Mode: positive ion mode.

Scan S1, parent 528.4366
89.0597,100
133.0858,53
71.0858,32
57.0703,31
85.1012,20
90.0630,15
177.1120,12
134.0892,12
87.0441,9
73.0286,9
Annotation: Small ions: 133.0858 C6H13O3+, 89.0597 C4H9O2+, 87.0441 C4H7O2+, 85.1012 C6H13+, 73.0286 C3H5O2+, 71.0858 C5H11+, 57.0703 C4H9+. Eluted at 427 s.

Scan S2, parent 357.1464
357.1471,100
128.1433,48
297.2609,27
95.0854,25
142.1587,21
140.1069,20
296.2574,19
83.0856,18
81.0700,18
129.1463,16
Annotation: Small ions: 142.1587 C9H20N+, 140.1069 C8H14NO+, 128.1433 C8H18N+, 95.0854 C7H11+, 83.0856 C6H11+, 81.0700 C6H9+. Eluted at 359 s.

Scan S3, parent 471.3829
203.1792,100 "C15H23+"
95.0855,58 "C7H11+"
189.1629,52 "C14H21+"
109.1010,35 "C8H13+"
453.3342,28
133.1009,27 "C10H13+"
107.0855,27 "C8H11+"
229.1590,24 "C16H21O+"
121.1010,24 "C9H13+"
89.0596,24
Annotation: C31H51O3+; most likely C31H50O3 as [M+H]+. No structure assigned. Likely class: Prenol lipids. Eluted at 459 s.
Chance of each structure for C31H50O3 [M+H]+: COC(=O)C12CCC(C)(C)CC1C1=CCC3C4(C)CCC(O)C(C)(C)C4CCC3(C)C1(C)CC2 0.09; CC(=O)C12CCC(CO)C(C)C1C1=CCC3C4(C)CCC(O)C(C)(C)C4CCC3(C)C1(C)CC2 0.03; Methyl ursolate, COC(=O)C12CCC(C)C(C)C1C1=CCC3C4(C)CCC(O)C(C)(C)C4CCC3(C)C1(C)CC2 0.03; none of these 0.85

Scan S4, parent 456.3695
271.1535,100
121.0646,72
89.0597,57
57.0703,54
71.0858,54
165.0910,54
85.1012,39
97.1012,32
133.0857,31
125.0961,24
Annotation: Small ions: 165.0910 C10H13O2+, 133.0857 C6H13O3+, 125.0961 C8H13O+, 121.0646 C8H9O+, 97.1012 C7H13+, 89.0597 C4H9O2+, 85.1012 C6H13+, 71.0858 C5H11+, 57.0703 C4H9+. Eluted at 473 s.

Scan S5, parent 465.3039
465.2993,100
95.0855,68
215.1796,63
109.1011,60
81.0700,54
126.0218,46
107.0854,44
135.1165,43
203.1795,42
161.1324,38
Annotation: Small ions: 161.1324 C12H17+, 135.1165 C10H15+, 109.1011 C8H13+, 107.0854 C8H11+, 95.0855 C7H11+, 81.0700 C6H9+. Eluted at 349 s.

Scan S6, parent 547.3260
89.0597,100
133.0858,50
71.0858,44 "C5H11+"
163.0752,42 "C10H11O2+"
147.0439,39 "C9H7O2+"
465.2997,34 "C30H41O4+ (loss of CH6O4)"
161.0596,31 "C10H9O2+"
149.0596,30 "C9H9O2+"
57.0703,30 "C4H9+"
454.3077,27 "C29H42O4+•"
Annotation: Ion formula probably C31H47O8+. Eluted at 388 s.

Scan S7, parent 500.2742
457.2320,100 "C21H39NaO7P+ (loss of C2H5N)"
439.2216,24 "C21H37NaO6P+ (loss of C2H7NO)"
337.2730,20 "C21H37O3+"
120.9661,18
500.2719,17 "C23H44NNaO7P+ precursor"
195.0024,14 "C3H9NaO6P+"
199.1692,10 "C12H23O2+"
81.0700,6 "C6H9+"
67.0546,6 "C5H7+"
95.0855,5 "C7H11+"
Annotation: Tentatively the lipid LPE 18:2 (C23H44NO7P, [M+Na]+). Eluted at 361 s.

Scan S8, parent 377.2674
125.0959,100 "C8H13O+"
127.1117,70 "C8H15O+"
123.0803,61 "C8H11O+"
149.0960,56 "C10H13O+"
107.0854,52 "C8H11+"
119.0854,49 "C9H11+"
99.0439,44 "C5H7O2+"
109.1011,40 "C8H13+"
93.0699,40 "C7H9+"
71.0494,40 "C4H7O+"
Annotation: Ion formula probably C23H37O4+. Another ion of the same compound would help confirm this. Eluted at 314 s.

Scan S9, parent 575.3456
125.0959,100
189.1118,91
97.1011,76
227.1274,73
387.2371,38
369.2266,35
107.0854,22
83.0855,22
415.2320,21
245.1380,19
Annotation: Small ions: 125.0959 C8H13O+, 107.0854 C8H11+, 97.1011 C7H13+, 83.0855 C6H11+. Tentative formulas, best first: C33H48N2NaO5+ 0.21. Eluted at 330 s.

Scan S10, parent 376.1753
149.0595,100 "C9H9O2+"
105.0335,12 "C7H5O+ benzoyl"
184.9877,6
148.8732,5
76.9904,5
57.0705,5 "C4H9+"
Annotation: [M+NH4]+ of C20H22O6, probably Triethylene glycol dibenzoate, O=C(OCCOCCOCCOC(=O)c1ccccc1)c1ccccc1. Likely class: Benzene and substituted derivatives. Eluted at 354 s.
Chance of each structure for C20H22O6 [M+NH4]+: Triethylene glycol dibenzoate, O=C(OCCOCCOCCOC(=O)c1ccccc1)c1ccccc1 0.80; none of these 0.20

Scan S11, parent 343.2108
125.0961,100 "C8H13O+"
97.1012,82 "C7H13+"
71.0858,75 "C5H11+"
99.0804,63 "C6H11O+"
189.1120,61 "C9H17O4+"
83.0857,50 "C6H11+"
343.2141,45 "C18H31O6+ precursor"
55.0547,28 "C4H7+"
107.0855,26 "C8H11+"
81.0700,19 "C6H9+"
Annotation: Ion formula probably C18H31O6+. Another ion of the same compound would help confirm this. Eluted at 315 s.

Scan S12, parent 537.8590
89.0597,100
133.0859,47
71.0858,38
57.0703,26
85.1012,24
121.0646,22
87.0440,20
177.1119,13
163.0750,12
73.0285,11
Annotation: Small ions: 133.0859 C6H13O3+, 121.0646 C8H9O+, 89.0597 C4H9O2+, 87.0440 C4H7O2+, 85.1012 C6H13+, 73.0285 C3H5O2+, 71.0858 C5H11+, 57.0703 C4H9+. Eluted at 406 s.

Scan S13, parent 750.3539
253.1585,100 "C18H21O+"
95.0491,98 "C6H7O+"
313.1800,78 "C20H25O3+"
195.1168,66 "C15H15+"
211.1481,37 "C16H19+"
91.0541,26 "C7H7+"
93.0700,25 "C7H9+"
131.0857,23 "C10H11+"
129.0699,23 "C10H9+"
167.0857,23 "C13H11+"
Annotation: C34H56NO17+; most likely C34H52O17 as [M+NH4]+. No structure assigned. Eluted at 317 s.

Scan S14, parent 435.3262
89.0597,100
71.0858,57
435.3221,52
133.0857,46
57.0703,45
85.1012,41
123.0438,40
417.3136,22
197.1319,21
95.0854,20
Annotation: Small ions: 133.0857 C6H13O3+, 123.0438 C7H7O2+, 95.0854 C7H11+, 89.0597 C4H9O2+, 85.1012 C6H13+, 71.0858 C5H11+, 57.0703 C4H9+. Eluted at 452 s.

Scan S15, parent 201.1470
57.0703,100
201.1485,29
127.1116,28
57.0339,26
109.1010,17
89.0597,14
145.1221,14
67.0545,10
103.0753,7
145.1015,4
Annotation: Small ions: 145.1221 C8H17O2+, 127.1116 C8H15O+, 109.1010 C8H13+, 103.0753 C5H11O2+, 89.0597 C4H9O2+, 67.0545 C5H7+, 57.0703 C4H9+, 57.0339 C3H5O+. Eluted at 350 s.

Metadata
Source given for the study: environmental samples
MS platform: Q Exactive
Method: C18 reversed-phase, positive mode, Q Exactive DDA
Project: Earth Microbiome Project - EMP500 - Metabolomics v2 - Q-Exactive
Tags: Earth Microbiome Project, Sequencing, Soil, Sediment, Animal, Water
